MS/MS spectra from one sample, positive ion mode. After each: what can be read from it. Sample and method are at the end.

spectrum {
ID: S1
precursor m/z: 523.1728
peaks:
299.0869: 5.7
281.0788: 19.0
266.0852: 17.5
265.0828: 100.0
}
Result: Candidate ion formulas, none certain: C25H32O10P+ (score 0.18, explains 100%). Elutes at 364 s.

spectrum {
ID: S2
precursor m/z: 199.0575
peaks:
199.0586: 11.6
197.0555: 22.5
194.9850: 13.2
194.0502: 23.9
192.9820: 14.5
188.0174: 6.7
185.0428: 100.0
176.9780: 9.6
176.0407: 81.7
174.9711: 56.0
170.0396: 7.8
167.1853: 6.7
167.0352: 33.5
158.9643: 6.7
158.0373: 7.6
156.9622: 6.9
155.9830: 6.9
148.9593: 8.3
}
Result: Reads as calcium adduct ion (CaC7H15N2S+). Elutes at 368 s.

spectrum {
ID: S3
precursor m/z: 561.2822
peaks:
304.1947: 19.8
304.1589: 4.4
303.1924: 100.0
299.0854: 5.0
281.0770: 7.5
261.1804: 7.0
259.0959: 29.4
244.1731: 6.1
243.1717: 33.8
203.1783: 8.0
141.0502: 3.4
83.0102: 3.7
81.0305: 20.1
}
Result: Tentative composition C32H42NaO7+. Elutes at 368 s.
Fragment ions: m/z 81.0305 C3H6NaO+; m/z 203.1783 C15H23+; m/z 259.0959 C15H15O4+; m/z 261.1804 C15H26NaO2+

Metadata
Species: Citrus sinensis
Instrument: maXis 4G
Preparation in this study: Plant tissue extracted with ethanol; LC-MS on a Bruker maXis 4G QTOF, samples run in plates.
Genotype: rootstock: Swingle
Material: Leaf
Strain: Valencia
Hlb disease rating: 3
Study: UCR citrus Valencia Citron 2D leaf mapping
